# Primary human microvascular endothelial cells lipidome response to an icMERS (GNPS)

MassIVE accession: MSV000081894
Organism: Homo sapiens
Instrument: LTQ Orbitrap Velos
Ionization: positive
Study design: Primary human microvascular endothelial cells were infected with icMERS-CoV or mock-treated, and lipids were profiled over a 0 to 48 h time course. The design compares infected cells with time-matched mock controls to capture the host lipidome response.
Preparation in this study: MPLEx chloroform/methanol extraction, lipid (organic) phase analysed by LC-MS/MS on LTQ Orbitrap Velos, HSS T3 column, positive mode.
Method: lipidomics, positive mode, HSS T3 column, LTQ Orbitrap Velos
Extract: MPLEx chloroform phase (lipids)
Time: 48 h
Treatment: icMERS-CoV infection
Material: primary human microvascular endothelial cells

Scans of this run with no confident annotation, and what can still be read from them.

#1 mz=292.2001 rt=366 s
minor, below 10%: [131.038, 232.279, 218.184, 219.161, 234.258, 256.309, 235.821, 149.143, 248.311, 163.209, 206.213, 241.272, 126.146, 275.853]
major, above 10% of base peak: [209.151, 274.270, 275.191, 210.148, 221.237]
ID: C16H26N3O2+; most likely C16H25N3O2 as [M+H]+. No structure assigned. This scan alone may not settle the call.
Peak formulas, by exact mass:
209.151 C11H19N3O+•
210.148 C12H20NO2+ (C4H6N2 lost)

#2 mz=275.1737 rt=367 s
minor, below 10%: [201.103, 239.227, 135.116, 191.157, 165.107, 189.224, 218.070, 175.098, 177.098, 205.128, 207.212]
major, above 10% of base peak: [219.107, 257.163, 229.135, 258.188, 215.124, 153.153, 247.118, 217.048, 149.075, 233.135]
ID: Ion formula probably C16H23N2O2+. This ion alone may not settle the call.

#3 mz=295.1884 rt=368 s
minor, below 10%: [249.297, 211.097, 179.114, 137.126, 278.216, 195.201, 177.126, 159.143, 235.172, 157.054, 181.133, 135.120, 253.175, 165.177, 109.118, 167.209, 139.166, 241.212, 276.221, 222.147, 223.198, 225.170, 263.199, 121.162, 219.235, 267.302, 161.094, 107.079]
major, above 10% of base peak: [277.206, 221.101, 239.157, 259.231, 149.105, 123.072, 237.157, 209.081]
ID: Ion formula C17H27O4+; adduct and structure open. This scan alone may not settle the call. Some main peaks are unassigned, so the spectrum may be mixed.

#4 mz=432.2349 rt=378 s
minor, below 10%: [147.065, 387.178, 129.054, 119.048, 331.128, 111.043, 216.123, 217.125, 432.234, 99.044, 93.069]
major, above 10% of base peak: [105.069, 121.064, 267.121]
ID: Ion formula probably C24H34NO6+.
Peak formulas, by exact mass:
105.069 C8H9+
121.064 C8H9O+
129.054 C6H9O3+
147.065 C6H11O4+
267.121 C14H19O5+
387.178 C22H27O6+ (C2H7N lost)
432.234 C24H34NO6+ precursor

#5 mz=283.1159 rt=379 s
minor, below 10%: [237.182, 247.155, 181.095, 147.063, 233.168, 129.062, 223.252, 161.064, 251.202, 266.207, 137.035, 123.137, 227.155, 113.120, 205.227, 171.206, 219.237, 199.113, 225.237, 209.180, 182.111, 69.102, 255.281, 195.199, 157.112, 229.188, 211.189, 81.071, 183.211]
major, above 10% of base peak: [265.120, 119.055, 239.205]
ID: Ion formula probably C14H19O6+. This scan alone may not settle the call. Some main peaks are unassigned, so the spectrum may be mixed.

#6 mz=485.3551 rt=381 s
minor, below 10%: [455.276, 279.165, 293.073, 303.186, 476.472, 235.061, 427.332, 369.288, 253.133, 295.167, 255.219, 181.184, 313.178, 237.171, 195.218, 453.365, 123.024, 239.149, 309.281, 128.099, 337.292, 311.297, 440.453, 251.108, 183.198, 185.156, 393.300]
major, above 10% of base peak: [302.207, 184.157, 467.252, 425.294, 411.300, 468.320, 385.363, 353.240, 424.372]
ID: C26H49N2O6+; most likely C26H48N2O6 as [M+H]+. No structure assigned. This scan alone may not settle the call.
Chance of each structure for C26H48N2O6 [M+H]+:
CC1(C)CC(OC(=O)CCC(=O)OC2CC(C)(C)N(CCO)C(C)(C)C2)CC(C)(C)N1CCO, p=0.40
CCON1C(C)(C)CC(OC(=O)CCC(=O)OC2CC(C)(C)N(OCC)C(C)(C)C2)CC1(C)C, p=0.04
something else, p=0.56
Peak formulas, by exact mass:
253.133 C16H17N2O+
369.288 C24H37N2O+

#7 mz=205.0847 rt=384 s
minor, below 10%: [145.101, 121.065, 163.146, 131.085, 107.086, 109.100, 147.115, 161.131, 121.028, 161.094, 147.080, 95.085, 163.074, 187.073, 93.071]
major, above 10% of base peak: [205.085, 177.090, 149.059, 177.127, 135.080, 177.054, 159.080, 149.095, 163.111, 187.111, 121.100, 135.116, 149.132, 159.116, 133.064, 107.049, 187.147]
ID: Ion formula probably C12H13O3+.
Peak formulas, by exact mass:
107.049 C7H7O+ (C5H6O2 lost)
107.086 C8H11+ (C4H2O3 lost)
121.028 C7H5O2+ (C5H8O lost)
121.065 C8H9O+ (C4H4O2 lost)
121.100 C9H13+ (C3O3 lost)
131.085 C10H11+ (C2H2O3 lost)
133.064 C9H9O+ (C3H4O2 lost)
135.080 C9H11O+ (C3H2O2 lost)
147.080 C10H11O+ (C2H2O2 lost)
149.059 C9H9O2+ (C3H4O lost)
149.095 C10H13O+ (C2O2 lost)
159.080 C11H11O+ (CH2O2 lost)
161.094 C11H13O+ (CO2 lost)
163.074 C10H11O2+ (C2H2O lost)
177.054 C10H9O3+ (C2H4 lost)
177.090 C11H13O2+ (CO lost)
205.085 C12H13O3+ precursor

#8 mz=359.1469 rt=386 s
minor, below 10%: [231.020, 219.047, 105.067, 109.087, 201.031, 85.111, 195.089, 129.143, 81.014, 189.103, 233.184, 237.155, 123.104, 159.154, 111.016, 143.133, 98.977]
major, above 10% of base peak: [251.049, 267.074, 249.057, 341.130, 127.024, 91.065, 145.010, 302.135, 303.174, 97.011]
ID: Ion formula C20H23O6+; adduct and structure open. This scan alone may not settle the call. Some main peaks are unassigned, so the spectrum may be mixed.

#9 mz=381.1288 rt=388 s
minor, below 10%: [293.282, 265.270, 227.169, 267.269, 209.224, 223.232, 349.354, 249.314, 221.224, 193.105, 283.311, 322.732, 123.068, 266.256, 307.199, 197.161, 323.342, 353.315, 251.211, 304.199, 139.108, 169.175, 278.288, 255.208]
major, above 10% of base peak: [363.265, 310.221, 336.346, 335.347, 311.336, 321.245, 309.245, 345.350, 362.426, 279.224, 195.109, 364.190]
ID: Ion formula probably C20H22NaO6+.

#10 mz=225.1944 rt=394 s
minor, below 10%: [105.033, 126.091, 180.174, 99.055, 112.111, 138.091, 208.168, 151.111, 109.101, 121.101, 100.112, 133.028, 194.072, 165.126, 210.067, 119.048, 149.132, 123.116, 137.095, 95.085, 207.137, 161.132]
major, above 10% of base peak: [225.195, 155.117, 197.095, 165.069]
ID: C13H25N2O+; most likely C13H24N2O as [M+H]+. No structure assigned.
Peak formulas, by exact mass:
105.033 C7H5O+
126.091 C7H12NO+ (C6H13N lost)
155.117 C8H15N2O+ (C5H10 lost)
180.174 C12H22N+ (CH3NO lost)
225.195 C13H25N2O+ precursor

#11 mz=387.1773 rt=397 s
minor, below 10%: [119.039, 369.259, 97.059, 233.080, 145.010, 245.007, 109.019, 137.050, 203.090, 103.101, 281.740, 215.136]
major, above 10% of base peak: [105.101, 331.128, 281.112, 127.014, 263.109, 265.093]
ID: Ion formula probably C22H27O6+. This scan alone may not settle the call. Some main peaks are unassigned, so the spectrum may be mixed.

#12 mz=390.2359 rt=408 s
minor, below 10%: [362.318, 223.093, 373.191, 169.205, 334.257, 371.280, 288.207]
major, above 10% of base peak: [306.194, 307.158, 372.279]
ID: C21H32N3O4+; most likely C21H31N3O4 as [M+H]+. No structure assigned. This scan alone may not settle the call.
Peak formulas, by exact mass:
306.194 C20H24N3+ (CH8O4 lost)

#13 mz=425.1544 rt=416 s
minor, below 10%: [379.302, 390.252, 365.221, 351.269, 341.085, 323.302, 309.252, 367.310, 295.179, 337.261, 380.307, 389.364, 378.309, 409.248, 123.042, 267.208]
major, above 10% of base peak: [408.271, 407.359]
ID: Ion formula probably C22H26NaO7+. This ion alone may not settle the call. Some main peaks are unassigned, so the spectrum may be mixed.

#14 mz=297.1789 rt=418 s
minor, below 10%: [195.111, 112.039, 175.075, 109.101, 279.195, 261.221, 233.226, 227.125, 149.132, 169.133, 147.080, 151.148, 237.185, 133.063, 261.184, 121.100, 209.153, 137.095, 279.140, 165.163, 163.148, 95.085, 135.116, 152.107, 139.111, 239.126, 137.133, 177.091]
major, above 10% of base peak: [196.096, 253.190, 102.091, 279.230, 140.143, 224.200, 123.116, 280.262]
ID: C15H25N2O4+; most likely C15H24N2O4 as [M+H]+. No structure assigned. This scan alone may not settle the call.
Peak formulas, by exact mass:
102.091 C5H12NO+
109.101 C8H13+
112.039 C5H6NO2+
123.116 C9H15+
140.143 C9H18N+
196.096 C10H14NO3+
253.190 C14H25N2O2+ (CO2 lost)

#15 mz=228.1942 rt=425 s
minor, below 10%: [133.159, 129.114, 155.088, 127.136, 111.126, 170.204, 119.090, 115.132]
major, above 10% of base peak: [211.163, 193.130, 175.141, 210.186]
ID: Ion formula C13H26NO2+; adduct and structure open. This scan alone may not settle the call. Some main peaks are unassigned, so the spectrum may be mixed.

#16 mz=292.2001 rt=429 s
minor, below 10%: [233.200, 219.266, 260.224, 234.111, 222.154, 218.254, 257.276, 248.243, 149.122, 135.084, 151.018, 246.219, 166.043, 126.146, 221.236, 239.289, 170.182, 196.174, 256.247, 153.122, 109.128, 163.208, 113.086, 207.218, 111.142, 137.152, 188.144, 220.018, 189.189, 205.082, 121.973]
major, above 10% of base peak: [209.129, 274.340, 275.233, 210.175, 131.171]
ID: Ion formula C16H26N3O2+; adduct and structure open. This scan alone may not settle the call.
